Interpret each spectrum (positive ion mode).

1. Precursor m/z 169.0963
141.1015 [100%] (C7H13N2O+ (CO lost))
141.1578 [8%]
169.0962 [36%] (precursor)
ID: Ion formula probably C8H13N2O2+. This scan alone may not settle the call. Confidence 0.69. RT = 0.7 min

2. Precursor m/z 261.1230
107.0516 [9%]
136.0765 [66%] (C8H10NO+)
137.0815 [5%]
147.0425 [9%]
147.0678 [2%]
153.0647 [10%] (C7H9N2O2+)
153.0770 [6%]
153.0947 [3%]
154.0718 [9%]
155.0774 [5%]
197.1195 [3%]
197.7792 [3%]
205.2027 [4%]
205.2424 [2%]
233.1289 [22%] (C13H17N2O2+ (CO lost))
233.1642 [3%]
245.0905 [5%] (C13H13N2O3+ (CH4 lost))
261.1230 [100%] (precursor)
ID: [M+H]+ of C14H16N2O3; probably cyclo(tyrosyl-prolyl), O=C1NC(Cc2ccc(O)cc2)C(=O)N2CCCC12 or a near isomer. Class: Carboxylic acids and derivatives. This scan alone may not settle the call. Confidence 0.84. RT = 1.4 min.
Structure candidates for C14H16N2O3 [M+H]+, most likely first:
  cyclo(tyrosyl-prolyl), O=C1NC(Cc2ccc(O)cc2)C(=O)N2CCCC12: 84%
  not listed: 16%

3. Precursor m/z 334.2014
117.0722 [5%]
159.0720 [22%]
187.0711 [15%]
191.9071 [5%]
212.9650 [12%]
215.1302 [15%] (C14H17NO+•)
215.1588 [3%]
232.1698 [33%] (C15H22NO+)
233.1759 [10%]
260.1637 [97%] (C16H22NO2+ (C3H6O2 lost))
260.2268 [3%]
288.1951 [100%] (C18H26NO2+ (CH2O2 lost))
298.1841 [4%]
302.1353 [24%]
316.1905 [95%] (C19H26NO3+ (H2O lost))
316.7364 [3%]
317.1872 [17%]
317.2878 [8%]
ID: Likely formula C19H27NO4 ([M+H]+, ion C19H28NO4+). Confidence 0.80. RT = 3.1 min.
Structure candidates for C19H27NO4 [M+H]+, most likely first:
  Drotebanol, COc1ccc2c(c1OC)C13CCN(C)C(C2)C1(O)CCC(O)C3: 14%
  not listed: 86%

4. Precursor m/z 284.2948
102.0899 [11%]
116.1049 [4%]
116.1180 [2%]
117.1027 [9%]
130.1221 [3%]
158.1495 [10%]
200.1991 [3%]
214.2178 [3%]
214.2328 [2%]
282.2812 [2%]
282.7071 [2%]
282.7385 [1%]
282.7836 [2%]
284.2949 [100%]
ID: Likely formula C18H37NO ([M+H]+, ion C18H38NO+). RT = 5.6 min

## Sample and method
Sample origin: Salinispora pacifica
MS platform: 6520 Quadrupole Time-of-Flight LC/MS
Setting: isolation site: Hawaii
Time: day 12
Medium: A1 medium
Strain: CNT_855
Extract: ethyl acetate
Dataset: Salinispora chemotyping project
Keywords: salinispora
